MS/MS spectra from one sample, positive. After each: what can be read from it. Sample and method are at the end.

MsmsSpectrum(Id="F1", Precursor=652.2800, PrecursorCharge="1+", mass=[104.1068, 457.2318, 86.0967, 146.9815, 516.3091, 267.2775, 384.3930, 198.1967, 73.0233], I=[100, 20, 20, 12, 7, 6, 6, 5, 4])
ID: By mass alone: 104.1068 C5H14NO+, 86.0967 C5H12N+. Commonly read as 104.1068 (choline), 86.0967 (leucine or isoleucine immonium), though other structures fit. No confident formula. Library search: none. Retention time: 348 s.

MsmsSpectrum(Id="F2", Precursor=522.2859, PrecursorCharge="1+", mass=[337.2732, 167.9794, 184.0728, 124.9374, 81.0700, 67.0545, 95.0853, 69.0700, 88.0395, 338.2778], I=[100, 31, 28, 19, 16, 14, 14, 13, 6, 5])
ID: By mass alone: 95.0853 C7H11+, 88.0395 C3H6NO2+, 81.0700 C6H9+, 69.0700 C5H9+, 67.0545 C5H7+. No confident formula. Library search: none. Retention time: 353 s.

MsmsSpectrum(Id="F3", Precursor=263.1999, PrecursorCharge="1+", mass=[263.2004, 93.0698, 133.1010, 119.0852, 105.0698, 147.1168, 79.0542, 107.0853, 121.1009, 81.0701], I=[100, 53, 46, 43, 34, 34, 32, 31, 30, 29], annotation=["C17H27O2+ (precursor)", "C7H9+", "C10H13+", "C9H11+", "C8H9+", "C11H15+", "C6H7+", "C8H11+", "C9H13+", "C6H9+"])
ID: Tentatively the lipid FA 17:3;O (C17H28O3, [M+H-H2O]+). Retention time: 348 s.

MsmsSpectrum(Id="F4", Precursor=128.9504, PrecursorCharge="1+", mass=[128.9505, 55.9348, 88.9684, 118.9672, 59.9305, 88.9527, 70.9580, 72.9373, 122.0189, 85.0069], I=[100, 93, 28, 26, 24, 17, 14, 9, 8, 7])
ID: Reads as inorganic or metal-containing ion. Retention time: 350 s.

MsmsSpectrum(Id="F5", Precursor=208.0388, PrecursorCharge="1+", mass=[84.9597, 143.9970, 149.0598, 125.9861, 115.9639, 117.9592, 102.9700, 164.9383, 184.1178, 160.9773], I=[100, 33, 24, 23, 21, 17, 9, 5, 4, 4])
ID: Likely calcium adduct ion: CaC7H10N3O2+. Retention time: 353 s.

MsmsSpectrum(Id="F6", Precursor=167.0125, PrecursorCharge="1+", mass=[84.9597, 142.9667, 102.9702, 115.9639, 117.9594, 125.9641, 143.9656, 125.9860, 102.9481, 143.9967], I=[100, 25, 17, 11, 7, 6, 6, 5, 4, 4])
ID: Reads as inorganic or metal-containing ion. Retention time: 352 s.

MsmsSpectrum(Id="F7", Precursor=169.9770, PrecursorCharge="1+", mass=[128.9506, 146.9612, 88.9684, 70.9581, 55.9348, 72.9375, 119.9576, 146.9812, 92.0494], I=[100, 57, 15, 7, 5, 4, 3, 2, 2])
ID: Reads as inorganic or metal-containing ion. Retention time: 346 s.

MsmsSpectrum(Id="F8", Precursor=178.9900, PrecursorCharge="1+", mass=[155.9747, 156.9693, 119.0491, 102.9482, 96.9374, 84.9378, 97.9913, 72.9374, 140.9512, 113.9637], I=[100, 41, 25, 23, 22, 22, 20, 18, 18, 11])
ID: Reads as inorganic or metal-containing ion. Retention time: 353 s.

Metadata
Organism or sample type: Mus musculus
Acquired on: Q Exactive
Preparation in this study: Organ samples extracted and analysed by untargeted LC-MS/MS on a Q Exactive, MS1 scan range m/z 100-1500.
Sex: female
Study: ABX 3D Mouse Plates 22-28
Accession: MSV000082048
